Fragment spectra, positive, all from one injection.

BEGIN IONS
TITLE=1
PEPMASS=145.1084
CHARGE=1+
86.060 100 C4H8NO+ (loss of CH5N3)
128.082 31 C5H10N3O+ (loss of NH3)
145.108 25 C5H13N4O+ (precursor)
END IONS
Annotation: Likely 4-guanidinobutanamide, NC(=O)CCCN=C(N)N (C5H12N4O, [M+H]+). Eluted at 0.3 min.
Possible structures for C5H12N4O [M+H]+ (probability): 4-guanidinobutanamide, NC(=O)CCCN=C(N)N, p=73%; N-[3-(diaminomethylideneamino)propyl]formamide, NC(N)=NCCCNC=O, p=4%; 4-(hydrazinylmethylideneamino)butanamide, NN=CNCCCC(N)=O, p=4%; something else, p=19%

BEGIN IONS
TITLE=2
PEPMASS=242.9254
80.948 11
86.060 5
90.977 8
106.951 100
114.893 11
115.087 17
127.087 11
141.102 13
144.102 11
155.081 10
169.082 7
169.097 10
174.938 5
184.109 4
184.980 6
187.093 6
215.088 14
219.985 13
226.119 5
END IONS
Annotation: Reads as salt cluster ion (C3H3O6Na3K+). Eluted at 0.3 min.

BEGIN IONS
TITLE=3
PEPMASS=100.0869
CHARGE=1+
83.060 47 C4H7N2+ (loss of NH3)
100.087 100 C4H10N3+ (precursor)
END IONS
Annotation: Likely formula C4H9N3 ([M+H]+, ion C4H10N3+). Eluted at 0.3 min.

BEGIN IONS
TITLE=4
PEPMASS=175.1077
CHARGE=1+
84.044 55 C4H6NO+ (loss of C3H9NO2)
129.102 27 C6H13N2O+ (loss of CH2O2)
130.050 21 C5H8NO3+ (loss of C2H7N)
130.086 4 C6H12NO2+ (loss of CH3NO)
158.081 100 C7H12NO3+ (loss of NH3)
175.107 15 C7H15N2O3+ (precursor)
END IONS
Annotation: Likely Theanine, CCNC(=O)CCC(N)C(=O)O (C7H14N2O3, [M+H]+). Likely class: Carboxylic acids and derivatives. Eluted at 0.3 min.
Possible structures for C7H14N2O3 [M+H]+ (probability): Theanine, CCNC(=O)CCC(N)C(=O)O, p=88%; something else, p=12%

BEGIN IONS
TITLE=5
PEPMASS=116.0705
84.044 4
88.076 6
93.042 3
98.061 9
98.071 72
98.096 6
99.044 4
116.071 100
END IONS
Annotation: The ion is C5H10NO2+. Eluted at 0.3 min.

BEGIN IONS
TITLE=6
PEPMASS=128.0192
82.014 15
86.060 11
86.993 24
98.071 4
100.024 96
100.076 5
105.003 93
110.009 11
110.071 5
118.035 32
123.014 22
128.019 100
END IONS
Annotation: Reads as magnesium adduct ion (MgC3H6NO3+). Eluted at 0.3 min.

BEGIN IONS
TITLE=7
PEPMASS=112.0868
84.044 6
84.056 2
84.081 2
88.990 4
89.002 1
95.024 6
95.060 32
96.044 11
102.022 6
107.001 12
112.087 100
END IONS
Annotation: Likely Histamine, NCCc1c[nH]cn1 (C5H9N3, [M+H]+). Eluted at 0.4 min.

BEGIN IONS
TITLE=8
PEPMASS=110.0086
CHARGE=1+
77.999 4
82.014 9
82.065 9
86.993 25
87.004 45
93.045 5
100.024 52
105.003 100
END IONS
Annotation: Reads as magnesium adduct ion (MgC3H4NO2+). Eluted at 0.4 min.

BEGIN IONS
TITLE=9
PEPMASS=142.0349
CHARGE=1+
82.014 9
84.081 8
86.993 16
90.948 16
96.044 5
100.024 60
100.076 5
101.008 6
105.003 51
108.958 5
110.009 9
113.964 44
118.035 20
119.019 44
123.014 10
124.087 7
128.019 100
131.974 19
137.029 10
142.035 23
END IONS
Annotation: Reads as magnesium adduct ion (MgC4H8NO3+). Eluted at 0.4 min.

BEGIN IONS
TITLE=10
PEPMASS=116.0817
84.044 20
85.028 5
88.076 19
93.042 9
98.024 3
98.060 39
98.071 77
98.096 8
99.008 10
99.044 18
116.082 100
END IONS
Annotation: Likely formula C4H9N3O ([M+H]+, ion C4H10N3O+). Eluted at 0.4 min.

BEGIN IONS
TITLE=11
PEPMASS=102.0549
79.018 13
84.044 79 C4H6NO+ (loss of H2O)
84.081 6
85.028 44 C4H5O2+ (loss of NH3)
85.076 80
88.023 4
102.055 100 C4H8NO2+ (precursor)
END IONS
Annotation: Likely formula C4H7NO2 ([M+H]+, ion C4H8NO2+). Eluted at 0.4 min.
Possible structures (probability): 4-aminobut-2-enoic acid, NCC=CC(=O)O as [M+H]+, p=8%; .gamma.-Amino-.beta.-hydroxybutyric acid, NCC(O)CC(=O)O as [M+H-H2O]+, p=6%; 2-aminocyclopropane-1-carboxylic acid, NC1CC1C(=O)O as [M+H]+, p=4%; something else, p=82%

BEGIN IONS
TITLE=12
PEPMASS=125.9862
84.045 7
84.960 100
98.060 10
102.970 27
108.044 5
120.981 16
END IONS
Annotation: Reads as calcium adduct ion (CaC3H4NO2+). Eluted at 0.4 min.

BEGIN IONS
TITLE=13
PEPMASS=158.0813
81.034 12 C5H5O+ (loss of C2H7NO2)
81.070 3 C6H9+ (loss of CH3NO3)
84.044 8 C4H6NO+ (loss of C3H6O2)
84.081 11 C5H10N+ (loss of C2H2O3)
84.960 37
85.028 6 C4H5O2+ (loss of C3H7NO)
85.065 6 C5H9O+ (loss of C2H3NO2)
95.049 4 C6H7O+ (loss of CH5NO2)
98.060 23 C5H8NO+ (loss of C2H4O2)
98.071 3
98.096 4
98.975 5
99.044 13 C5H7O2+ (loss of C2H5NO)
100.076 3 C5H10NO+ (loss of C2H2O2)
102.091 16 C5H12NO+ (loss of C2O2)
102.970 9
111.968 4
112.076 15 C6H10NO+ (loss of CH2O2)
112.087 60
113.060 5 C6H9O2+ (loss of CH3NO)
113.071 7
113.079 6
114.055 5 C5H8NO2+ (loss of C2H4O)
115.086 10
116.071 18 C5H10NO2+ (loss of C2H2O)
116.986 6
120.980 5
123.117 17
125.002 4
130.086 16 C6H12NO2+ (loss of CO)
134.996 8
140.071 16 C7H10NO2+ (loss of H2O)
140.081 3
140.107 3
141.065 6
158.081 100 C7H12NO3+ (precursor)
END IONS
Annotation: Likely formula C7H11NO3 ([M+H]+, ion C7H12NO3+). Eluted at 0.4 min.

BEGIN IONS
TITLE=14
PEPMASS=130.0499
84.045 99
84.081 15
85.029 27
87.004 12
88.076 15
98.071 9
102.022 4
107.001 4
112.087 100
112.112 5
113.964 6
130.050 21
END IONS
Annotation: The ion is C5H8NO3+. Possibly formed in the source. Eluted at 0.4 min.

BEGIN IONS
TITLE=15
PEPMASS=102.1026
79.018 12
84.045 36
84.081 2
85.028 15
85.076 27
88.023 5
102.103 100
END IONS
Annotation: Likely formula C4H11N3 ([M+H]+, ion C4H12N3+). Eluted at 0.4 min.

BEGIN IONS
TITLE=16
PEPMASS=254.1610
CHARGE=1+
167.118 9 C9H15N2O+ (loss of C2H5N3O)
194.129 18 C10H16N3O+ (loss of CH4N2O)
195.113 100 C10H15N2O2+ (loss of CH5N3)
237.135 5 C11H17N4O2+ (loss of NH3)
254.161 75 C11H20N5O2+ (precursor)
END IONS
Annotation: [M+H]+ of C11H19N5O2; a weak lead is Verpacamide A, NC(N)=NCCCC1NC(=O)C2CCCN2C1=O or something close to it. Likely class: Carboxylic acids and derivatives. Eluted at 0.4 min.
Possible structures for C11H19N5O2 [M+H]+ (probability): Verpacamide A, NC(N)=NCCCC1NC(=O)C2CCCN2C1=O, p=60%; something else, p=40%

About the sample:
Organism: Homo sapiens
Mass spectrometer: Q Exactive
Preparation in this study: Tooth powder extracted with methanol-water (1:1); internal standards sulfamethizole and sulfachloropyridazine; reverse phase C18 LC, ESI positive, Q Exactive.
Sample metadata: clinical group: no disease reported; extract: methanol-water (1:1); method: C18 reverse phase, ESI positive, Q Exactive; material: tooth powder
Dataset: phase2 1000 teeth
Keywords: Teeth, Stains
